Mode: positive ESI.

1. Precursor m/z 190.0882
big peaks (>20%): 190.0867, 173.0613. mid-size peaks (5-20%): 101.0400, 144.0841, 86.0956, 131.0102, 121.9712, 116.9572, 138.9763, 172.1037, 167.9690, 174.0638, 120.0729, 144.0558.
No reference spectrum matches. No confident formula. Neutral losses: NH3 to 173.0613. Fragments with one fitting formula: 86.0956 C5H12N+. tR 104 s.

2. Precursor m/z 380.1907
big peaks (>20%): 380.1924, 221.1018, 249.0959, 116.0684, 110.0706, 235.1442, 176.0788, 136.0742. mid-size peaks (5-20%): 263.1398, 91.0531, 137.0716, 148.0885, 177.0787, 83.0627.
Likely formula C17H25N5O5 ([M+H]+, ion C17H26N5O5+). A better scan would help confirm this. tR 104 s.
Peak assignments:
- 91.0531 C7H7+
- 110.0706 C5H8N3+
- 137.0716 C7H9N2O+
- 148.0885 C10H12O+•
- 177.0787 C10H11NO2+•
- 221.1018 C10H13N4O2+
- 235.1442 C13H19N2O2+
- 249.0959 C11H13N4O3+
- 263.1398 C14H19N2O3+
- 380.1924 precursor
Structure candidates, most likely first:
- CC(C)CC(NC(=O)C(Cc1cnc[nH]1)NC(=O)C1CCC(=O)N1)C(=O)O as [M+H]+ (in silico): 0.07
- CCC(C)C(NC(=O)C(Cc1cnc[nH]1)NC(=O)C1CCC(=O)N1)C(=O)O as [M+H]+ (in silico): 0.06
- CCC(C)C(NC(=O)C(Cc1cnc[nH]1)NC(=O)C(N)CCC(=O)O)C(=O)O as [M+H-H2O]+: 0.03
- CC(C)CC(NC(=O)C(Cc1cnc[nH]1)NC(=O)C(N)CCC(=O)O)C(=O)O as [M+H-H2O]+: 0.03
- other: 0.81

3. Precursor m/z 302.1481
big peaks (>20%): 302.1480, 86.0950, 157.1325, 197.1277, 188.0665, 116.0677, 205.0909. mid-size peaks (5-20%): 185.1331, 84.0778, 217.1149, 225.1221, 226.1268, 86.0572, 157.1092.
The ion is C16H20N3O3+. A better scan would help confirm this. tR 108 s.

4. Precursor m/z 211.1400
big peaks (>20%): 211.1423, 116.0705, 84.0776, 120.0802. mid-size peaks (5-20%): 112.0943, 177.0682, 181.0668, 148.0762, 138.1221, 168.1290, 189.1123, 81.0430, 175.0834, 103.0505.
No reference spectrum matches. No confident formula. Fragments with one fitting formula: 116.0705 C5H10NO2+. tR 108 s.

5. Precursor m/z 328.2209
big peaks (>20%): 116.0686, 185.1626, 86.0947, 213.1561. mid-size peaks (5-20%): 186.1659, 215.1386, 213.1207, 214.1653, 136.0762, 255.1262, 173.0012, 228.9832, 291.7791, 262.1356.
The ion is C16H30N3O4+. A better scan would help confirm this. Much of the strong signal is not assigned to this ion. tR 109 s.

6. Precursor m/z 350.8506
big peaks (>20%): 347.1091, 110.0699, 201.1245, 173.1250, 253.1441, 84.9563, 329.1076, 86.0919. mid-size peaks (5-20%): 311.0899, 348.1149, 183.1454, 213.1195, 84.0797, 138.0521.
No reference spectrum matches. No confident formula. Fragments with one fitting formula: 84.0797 C5H10N+. tR 110 s.

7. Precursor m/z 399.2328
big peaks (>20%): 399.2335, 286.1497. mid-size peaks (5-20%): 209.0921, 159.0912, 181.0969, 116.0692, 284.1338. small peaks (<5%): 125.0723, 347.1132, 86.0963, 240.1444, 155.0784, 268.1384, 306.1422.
Likely formula C17H30N6O5 ([M+H]+, ion C17H31N6O5+). tR 114 s.
Peak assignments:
- 86.0963 C5H12N+
- 159.0912 C10H11N2+
- 181.0969 C9H13N2O2+
- 209.0921 C10H13N2O3+
- 240.1444 C10H18N5O2+
- 268.1384 C11H18N5O3+
- 284.1338 C11H18N5O4+
- 286.1497 C11H20N5O4+
- 306.1422 C15H20N3O4+ (loss of C2H11N3O)
- 399.2335 precursor

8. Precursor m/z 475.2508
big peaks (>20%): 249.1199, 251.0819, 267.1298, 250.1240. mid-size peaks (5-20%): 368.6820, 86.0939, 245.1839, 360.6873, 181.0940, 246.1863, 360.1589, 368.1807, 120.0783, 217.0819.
Best ion formula, uncertain: C22H36N4NaO6+. A better scan would help confirm this. tR 114 s.
Peak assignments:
- 181.0940 C7H14N2NaO2+
- 245.1839 C12H25N2O3+
- 246.1863 C16H24NO+

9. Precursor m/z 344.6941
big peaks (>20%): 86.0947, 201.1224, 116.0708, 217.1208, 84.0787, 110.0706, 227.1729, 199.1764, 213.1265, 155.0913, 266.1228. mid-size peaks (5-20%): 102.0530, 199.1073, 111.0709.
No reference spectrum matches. No confident formula. Fragments with one fitting formula: 116.0708 C5H10NO2+. tR 116 s.

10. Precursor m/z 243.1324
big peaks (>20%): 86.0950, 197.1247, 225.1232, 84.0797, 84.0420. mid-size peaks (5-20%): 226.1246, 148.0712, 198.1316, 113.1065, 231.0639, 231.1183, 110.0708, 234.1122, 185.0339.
The ion is C11H19N2O4+. A better scan would help confirm this. tR 119 s.

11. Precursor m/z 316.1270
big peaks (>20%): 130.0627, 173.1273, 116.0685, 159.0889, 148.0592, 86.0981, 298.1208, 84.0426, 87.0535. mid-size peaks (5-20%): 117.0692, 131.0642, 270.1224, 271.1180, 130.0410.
Best ion formula, uncertain: C16H18N3O4+. A better scan would help confirm this. tR 119 s.

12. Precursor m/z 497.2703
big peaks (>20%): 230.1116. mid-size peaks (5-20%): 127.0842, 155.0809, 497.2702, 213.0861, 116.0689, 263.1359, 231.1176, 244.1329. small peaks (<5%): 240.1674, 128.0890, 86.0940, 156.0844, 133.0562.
[M+H]+ of C22H36N6O7; a weak lead is CCC(C)C(NC(=O)C1CCCN1C(=O)CN)C(=O)N1CCCC1C(=O)NC(CC(N)=O)C(=O)O or something close to it. tR 119 s.
Peak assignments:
- 155.0809 C7H11N2O2+
- 240.1674 C7H22N5O4+
- 244.1329 C15H18NO2+
- 497.2702 precursor
Structure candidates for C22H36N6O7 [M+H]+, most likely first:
- CCC(C)C(NC(=O)C1CCCN1C(=O)CN)C(=O)N1CCCC1C(=O)NC(CC(N)=O)C(=O)O: 0.30
- CC(C)CC(NC(=O)C1CCCN1C(=O)CN)C(=O)N1CCCC1C(=O)NC(CC(N)=O)C(=O)O (in silico): 0.10
- other: 0.60

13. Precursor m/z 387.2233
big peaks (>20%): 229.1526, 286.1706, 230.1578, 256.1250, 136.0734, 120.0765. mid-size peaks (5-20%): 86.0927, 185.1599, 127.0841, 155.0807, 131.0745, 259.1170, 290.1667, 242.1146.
Best ion formula, uncertain: C17H31N4O6+. tR 119 s.

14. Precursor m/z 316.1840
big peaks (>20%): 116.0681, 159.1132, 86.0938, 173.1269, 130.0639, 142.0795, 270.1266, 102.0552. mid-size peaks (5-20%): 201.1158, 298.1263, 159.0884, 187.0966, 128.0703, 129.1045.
The ion is C14H26N3O5+. A better scan would help confirm this. tR 121 s.

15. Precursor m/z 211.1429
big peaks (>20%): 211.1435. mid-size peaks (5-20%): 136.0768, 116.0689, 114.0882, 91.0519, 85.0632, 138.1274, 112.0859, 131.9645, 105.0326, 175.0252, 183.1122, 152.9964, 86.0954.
The ion is C11H19N2O2+. A better scan would help confirm this. tR 124 s.

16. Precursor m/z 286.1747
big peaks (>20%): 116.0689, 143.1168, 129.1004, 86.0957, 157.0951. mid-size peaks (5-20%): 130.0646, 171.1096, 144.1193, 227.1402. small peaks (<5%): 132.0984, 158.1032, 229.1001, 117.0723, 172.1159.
The ion is C13H24N3O4+. A better scan would help confirm this. tR 124 s.

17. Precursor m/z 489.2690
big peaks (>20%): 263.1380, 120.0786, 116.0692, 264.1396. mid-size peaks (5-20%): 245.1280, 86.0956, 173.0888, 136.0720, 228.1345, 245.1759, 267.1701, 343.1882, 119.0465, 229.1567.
Likely formula C25H36N4O6 ([M+H]+, ion C25H37N4O6+). A better scan would help confirm this. tR 125 s.
Peak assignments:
- 86.0956 C5H12N+
- 136.0720 C3H10N3O3+
- 228.1345 C10H18N3O3+
- 245.1280 C14H17N2O2+
- 263.1380 C14H19N2O3+
- 267.1701 C14H23N2O3+
Structure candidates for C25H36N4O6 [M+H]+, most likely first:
- CC(C)CC(N)C(=O)N1CCCC1C(=O)NC(Cc1ccc(O)cc1)C(=O)N1CCCC1C(=O)O: 0.15
- CCC(C)C(N)C(=O)N1CCCC1C(=O)NC(Cc1ccc(O)cc1)C(=O)N1CCCC1C(=O)O (in silico): 0.03
- other: 0.82

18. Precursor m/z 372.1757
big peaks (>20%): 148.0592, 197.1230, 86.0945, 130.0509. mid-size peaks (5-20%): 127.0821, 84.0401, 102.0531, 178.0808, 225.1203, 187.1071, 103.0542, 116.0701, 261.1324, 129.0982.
Best ion formula, uncertain: C16H26N3O7+. tR 126 s.
Peak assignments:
- 103.0542 C8H7+
- 116.0701 C5H10NO2+
- 130.0509 C8H6N2+•
- 148.0592 C5H10NO4+
- 178.0808 C5H12N3O4+
- 187.1071 C8H15N2O3+
- 261.1324 C12H21O6+

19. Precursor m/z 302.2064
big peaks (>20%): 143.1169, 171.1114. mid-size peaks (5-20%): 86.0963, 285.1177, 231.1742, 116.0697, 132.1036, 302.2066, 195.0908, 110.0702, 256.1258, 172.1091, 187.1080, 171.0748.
Best ion formula, uncertain: C14H28N3O4+. tR 126 s.
Peak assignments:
- 86.0963 C5H12N+
- 110.0702 C5H8N3+
- 116.0697 C5H10NO2+
- 143.1169 C7H15N2O+
- 171.0748 C7H11N2O3+
- 171.1114 C8H15N2O2+
- 187.1080 C8H15N2O3+
- 302.2066 precursor
Structure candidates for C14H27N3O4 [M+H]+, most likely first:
- Gly-Leu-Ile, CCC(C)C(NC(=O)C(CC(C)C)NC(=O)CN)C(=O)O: 0.08
- Ala-Val-Leu, CC(C)CC(NC(=O)C(NC(=O)C(C)N)C(C)C)C(=O)O: 0.07
- Gly-Ile-Ile, CCC(C)C(NC(=O)C(NC(=O)CN)C(C)CC)C(=O)O: 0.07
- Gly-Ile-Leu, CCC(C)C(NC(=O)CN)C(=O)NC(CC(C)C)C(=O)O: 0.06
- Gly-Leu-Leu, CC(C)CC(NC(=O)C(CC(C)C)NC(=O)CN)C(=O)O: 0.05
- other: 0.67

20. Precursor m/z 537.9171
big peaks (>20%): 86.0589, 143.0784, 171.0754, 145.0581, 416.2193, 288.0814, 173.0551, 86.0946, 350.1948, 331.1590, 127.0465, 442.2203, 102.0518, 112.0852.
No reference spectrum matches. No confident formula. Fragments with one fitting formula: 86.0589 C4H8NO+. tR 126 s.

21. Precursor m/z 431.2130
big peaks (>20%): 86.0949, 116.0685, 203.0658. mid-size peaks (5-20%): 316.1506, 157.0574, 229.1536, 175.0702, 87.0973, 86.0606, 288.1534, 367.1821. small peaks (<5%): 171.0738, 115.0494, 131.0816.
Likely formula C18H30N4O8 ([M+H]+, ion C18H31N4O8+). tR 127 s.
Peak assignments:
- 86.0606 C4H8NO+
- 115.0494 C4H7N2O2+
- 131.0816 C5H11N2O2+
- 175.0702 C6H11N2O4+
- 203.0658 C7H11N2O5+
- 229.1536 C11H21N2O3+
- 288.1534 C12H22N3O5+
- 316.1506 C13H22N3O6+
- 367.1821 C13H27N4O8+ (loss of C5H4)
Structure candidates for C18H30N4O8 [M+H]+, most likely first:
- CC(C)CC(NC(=O)C(CC(=O)O)NC(=O)C(N)CO)C(=O)N1CCCC1C(=O)O (in silico): 0.05
- CC(C)CC(NC(=O)C(CO)NC(=O)C(N)CC(=O)O)C(=O)N1CCCC1C(=O)O (in silico): 0.04
- CCC(C)C(NC(=O)C(CO)NC(=O)C(N)CC(=O)O)C(=O)N1CCCC1C(=O)O (in silico): 0.04
- CCC(C)C(NC(=O)C(CC(=O)O)NC(=O)C(N)CO)C(=O)N1CCCC1C(=O)O (in silico): 0.03
- other: 0.84

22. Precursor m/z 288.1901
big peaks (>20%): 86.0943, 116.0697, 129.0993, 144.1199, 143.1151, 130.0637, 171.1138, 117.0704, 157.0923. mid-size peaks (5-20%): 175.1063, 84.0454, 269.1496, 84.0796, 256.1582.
The ion is C13H26N3O4+. A better scan would help confirm this. tR 128 s.

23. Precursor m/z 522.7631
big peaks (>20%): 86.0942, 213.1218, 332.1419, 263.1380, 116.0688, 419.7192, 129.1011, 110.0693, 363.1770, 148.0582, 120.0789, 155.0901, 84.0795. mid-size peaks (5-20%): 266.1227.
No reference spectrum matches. No confident formula. Fragments with one fitting formula: 84.0795 C5H10N+. tR 129 s.

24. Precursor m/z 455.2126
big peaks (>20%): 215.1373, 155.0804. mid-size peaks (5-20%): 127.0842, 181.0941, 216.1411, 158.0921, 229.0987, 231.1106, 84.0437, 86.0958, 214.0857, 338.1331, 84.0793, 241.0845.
Best ion formula, uncertain: C20H31N4O8+. tR 132 s.
Peak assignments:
- 84.0437 C4H6NO+
- 84.0793 C5H10N+
- 86.0958 C5H12N+
- 155.0804 C7H11N2O2+
- 158.0921 C6H12N3O2+
- 214.0857 C13H12NO2+
- 215.1373 C10H19N2O3+
- 231.1106 C13H15N2O2+
- 241.0845 C15H13O3+
- 338.1331 C15H20N3O6+

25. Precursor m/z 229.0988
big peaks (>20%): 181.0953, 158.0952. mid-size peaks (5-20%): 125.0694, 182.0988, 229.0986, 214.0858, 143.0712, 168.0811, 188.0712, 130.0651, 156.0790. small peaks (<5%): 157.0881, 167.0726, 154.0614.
Best ion formula, uncertain: C10H17N2O2S+. A better scan would help confirm this. tR 132 s.
Peak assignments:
- 125.0694 C6H9N2O+
- 130.0651 C9H8N+ (loss of CH9NO2S)
- 181.0953 C9H13N2O2+ (loss of CH4S)
- 229.0986 precursor
Structure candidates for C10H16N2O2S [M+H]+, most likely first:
- cyclo(methionylpropyl), CSCCC1NC(=O)C2CCCN2C1=O: 0.27
- other: 0.73

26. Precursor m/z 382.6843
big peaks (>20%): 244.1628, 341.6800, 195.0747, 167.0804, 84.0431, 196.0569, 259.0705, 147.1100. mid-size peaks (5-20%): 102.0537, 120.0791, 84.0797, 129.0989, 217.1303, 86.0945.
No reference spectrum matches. No confident formula. Fragments with one fitting formula: 102.0537 C4H8NO2+, 84.0797 C5H10N+. tR 133 s.

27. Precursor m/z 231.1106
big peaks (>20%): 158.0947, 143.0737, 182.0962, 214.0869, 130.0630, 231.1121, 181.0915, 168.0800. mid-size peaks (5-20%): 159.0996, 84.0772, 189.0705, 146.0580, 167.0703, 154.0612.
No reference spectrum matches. No confident formula. tR 133 s.

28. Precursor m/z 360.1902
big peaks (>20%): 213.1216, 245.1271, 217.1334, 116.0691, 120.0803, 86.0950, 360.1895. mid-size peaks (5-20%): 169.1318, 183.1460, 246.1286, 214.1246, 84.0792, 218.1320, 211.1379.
[M+H]+ of C19H25N3O4; probably Phe-Pro-Pro, NC(Cc1ccccc1)C(=O)N1CCCC1C(=O)N1CCCC1C(=O)O or a near isomer. tR 133 s.
Peak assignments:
- 86.0950 C5H12N+
- 116.0691 C5H10NO2+
- 169.1318 C9H17N2O+
- 213.1216 C10H17N2O3+
- 217.1334 C13H17N2O+
- 245.1271 C14H17N2O2+
- 360.1895 precursor
Structure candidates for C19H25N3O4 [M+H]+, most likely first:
- Phe-Pro-Pro, NC(Cc1ccccc1)C(=O)N1CCCC1C(=O)N1CCCC1C(=O)O: 0.72
- other: 0.28

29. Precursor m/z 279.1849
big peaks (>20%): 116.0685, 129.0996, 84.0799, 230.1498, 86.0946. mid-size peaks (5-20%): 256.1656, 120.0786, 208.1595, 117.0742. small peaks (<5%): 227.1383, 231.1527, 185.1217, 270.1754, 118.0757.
Best ion formula, uncertain: C19H23N2+. A better scan would help confirm this. Much of the strong signal is not assigned to this ion. tR 134 s.

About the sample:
Organism listed for the study: Homo sapiens
Mass spectrometer: maXis
Study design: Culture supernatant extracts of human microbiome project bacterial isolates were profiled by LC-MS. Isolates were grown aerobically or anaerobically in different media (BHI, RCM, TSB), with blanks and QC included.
Material: culture supernatant
Medium: brain heart infusion broth
Strain: Bacteroides sp. 2 1 22
Extract: SPE, 100% methanol elution
Method: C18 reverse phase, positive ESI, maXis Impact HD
Setting: anaerobic
Project: HMP cultures full set
Tags: bacteria, cultures, gut
Accession: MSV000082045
